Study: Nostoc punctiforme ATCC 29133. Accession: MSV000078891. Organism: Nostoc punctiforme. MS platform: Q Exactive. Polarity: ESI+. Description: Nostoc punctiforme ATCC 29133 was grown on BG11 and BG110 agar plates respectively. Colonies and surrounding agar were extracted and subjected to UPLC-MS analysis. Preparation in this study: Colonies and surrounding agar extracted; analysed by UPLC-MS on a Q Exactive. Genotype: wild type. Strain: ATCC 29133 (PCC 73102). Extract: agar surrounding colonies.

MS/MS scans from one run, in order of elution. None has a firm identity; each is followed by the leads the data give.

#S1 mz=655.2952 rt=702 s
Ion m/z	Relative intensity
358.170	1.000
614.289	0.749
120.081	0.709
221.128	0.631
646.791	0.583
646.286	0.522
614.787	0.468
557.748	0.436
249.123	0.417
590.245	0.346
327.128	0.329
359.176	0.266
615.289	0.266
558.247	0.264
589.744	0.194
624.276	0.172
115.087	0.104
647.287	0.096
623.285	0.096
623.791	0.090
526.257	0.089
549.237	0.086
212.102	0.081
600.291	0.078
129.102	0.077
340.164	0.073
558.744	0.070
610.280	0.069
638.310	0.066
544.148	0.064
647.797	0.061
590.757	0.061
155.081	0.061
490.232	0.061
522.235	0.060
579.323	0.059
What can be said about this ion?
Small ions: 120.081 C8H10N+, 115.087 C5H11N2O+. Possible markers: 120.081 (phenylalanine immonium).

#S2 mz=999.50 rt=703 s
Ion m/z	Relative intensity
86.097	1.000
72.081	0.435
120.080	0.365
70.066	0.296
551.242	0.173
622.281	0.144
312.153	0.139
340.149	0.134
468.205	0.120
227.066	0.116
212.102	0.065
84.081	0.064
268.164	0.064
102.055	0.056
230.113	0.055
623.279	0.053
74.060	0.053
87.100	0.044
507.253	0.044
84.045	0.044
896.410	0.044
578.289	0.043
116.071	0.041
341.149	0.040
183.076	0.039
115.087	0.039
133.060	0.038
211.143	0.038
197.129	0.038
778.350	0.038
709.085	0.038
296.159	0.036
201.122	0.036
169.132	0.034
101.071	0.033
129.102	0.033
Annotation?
Small ions: 120.080 C8H10N+, 102.055 C4H8NO2+, 86.097 C5H12N+, 84.081 C5H10N+, 74.060 C3H8NO+, 72.081 C4H10N+, 70.066 C4H8N+. Possible markers: 120.080 (phenylalanine immonium), 86.097 (leucine or isoleucine immonium), 70.066 (proline immonium).

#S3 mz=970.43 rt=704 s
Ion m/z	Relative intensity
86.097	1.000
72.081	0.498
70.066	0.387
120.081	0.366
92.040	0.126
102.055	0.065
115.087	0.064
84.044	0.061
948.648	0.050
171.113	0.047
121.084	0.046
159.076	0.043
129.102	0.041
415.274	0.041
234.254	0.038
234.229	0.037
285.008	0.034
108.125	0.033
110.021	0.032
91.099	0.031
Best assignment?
Small ions: 120.081 C8H10N+, 115.087 C5H11N2O+, 102.055 C4H8NO2+, 86.097 C5H12N+, 84.044 C4H6NO+, 72.081 C4H10N+, 70.066 C4H8N+. Possible markers: 120.081 (phenylalanine immonium), 86.097 (leucine or isoleucine immonium), 70.066 (proline immonium).

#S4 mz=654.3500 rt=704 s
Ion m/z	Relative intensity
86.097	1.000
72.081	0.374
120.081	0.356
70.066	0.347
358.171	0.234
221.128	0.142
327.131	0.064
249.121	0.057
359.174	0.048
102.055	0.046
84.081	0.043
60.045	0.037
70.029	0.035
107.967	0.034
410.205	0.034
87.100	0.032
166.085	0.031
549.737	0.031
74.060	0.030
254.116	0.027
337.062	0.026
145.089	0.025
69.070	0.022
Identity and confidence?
Small ions: 120.081 C8H10N+, 86.097 C5H12N+, 72.081 C4H10N+, 70.066 C4H8N+. Possible markers: 120.081 (phenylalanine immonium), 86.097 (leucine or isoleucine immonium), 70.066 (proline immonium).

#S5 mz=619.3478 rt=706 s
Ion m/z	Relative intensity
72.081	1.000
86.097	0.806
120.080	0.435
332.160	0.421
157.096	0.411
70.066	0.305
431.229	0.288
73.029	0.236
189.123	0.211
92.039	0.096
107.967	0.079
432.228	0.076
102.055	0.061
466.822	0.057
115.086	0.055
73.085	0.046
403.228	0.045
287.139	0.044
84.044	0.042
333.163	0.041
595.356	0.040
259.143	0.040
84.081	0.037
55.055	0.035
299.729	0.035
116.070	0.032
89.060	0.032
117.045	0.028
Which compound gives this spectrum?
Small ions: 120.080 C8H10N+, 115.086 C5H11N2O+, 102.055 C4H8NO2+, 86.097 C5H12N+, 73.029 C3H5O2+, 72.081 C4H10N+, 70.066 C4H8N+. Possible markers: 120.080 (phenylalanine immonium), 86.097 (leucine or isoleucine immonium), 70.066 (proline immonium).

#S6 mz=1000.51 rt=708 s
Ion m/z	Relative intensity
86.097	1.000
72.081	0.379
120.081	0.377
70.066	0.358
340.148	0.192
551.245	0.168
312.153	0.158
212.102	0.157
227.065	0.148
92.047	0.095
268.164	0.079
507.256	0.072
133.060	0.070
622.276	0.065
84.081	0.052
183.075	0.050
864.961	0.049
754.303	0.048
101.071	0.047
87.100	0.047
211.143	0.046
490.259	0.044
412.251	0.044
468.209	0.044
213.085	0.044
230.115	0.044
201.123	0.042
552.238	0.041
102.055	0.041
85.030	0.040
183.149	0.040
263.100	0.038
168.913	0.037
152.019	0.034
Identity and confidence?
Small ions: 120.081 C8H10N+, 86.097 C5H12N+, 84.081 C5H10N+, 72.081 C4H10N+, 70.066 C4H8N+. Possible markers: 120.081 (phenylalanine immonium), 86.097 (leucine or isoleucine immonium), 70.066 (proline immonium).

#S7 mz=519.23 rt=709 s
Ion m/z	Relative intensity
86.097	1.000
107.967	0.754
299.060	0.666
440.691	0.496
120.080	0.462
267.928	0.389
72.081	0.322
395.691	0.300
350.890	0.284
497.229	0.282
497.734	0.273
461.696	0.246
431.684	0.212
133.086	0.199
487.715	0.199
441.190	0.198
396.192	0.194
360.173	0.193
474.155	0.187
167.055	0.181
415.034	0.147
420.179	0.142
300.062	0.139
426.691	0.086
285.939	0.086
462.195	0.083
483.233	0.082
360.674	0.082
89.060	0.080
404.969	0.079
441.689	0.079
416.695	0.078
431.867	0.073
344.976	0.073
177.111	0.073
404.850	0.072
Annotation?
Small ions: 120.080 C8H10N+, 89.060 C4H9O2+, 86.097 C5H12N+, 72.081 C4H10N+. Possible markers: 120.080 (phenylalanine immonium), 86.097 (leucine or isoleucine immonium).

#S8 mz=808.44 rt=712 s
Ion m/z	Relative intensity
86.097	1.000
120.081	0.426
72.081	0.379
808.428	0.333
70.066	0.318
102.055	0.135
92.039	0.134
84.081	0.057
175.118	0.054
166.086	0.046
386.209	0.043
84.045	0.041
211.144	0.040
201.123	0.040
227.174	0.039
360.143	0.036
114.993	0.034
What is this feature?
Small ions: 120.081 C8H10N+, 102.055 C4H8NO2+, 86.097 C5H12N+, 84.081 C5H10N+, 72.081 C4H10N+, 70.066 C4H8N+. Possible markers: 120.081 (phenylalanine immonium), 86.097 (leucine or isoleucine immonium), 70.066 (proline immonium).
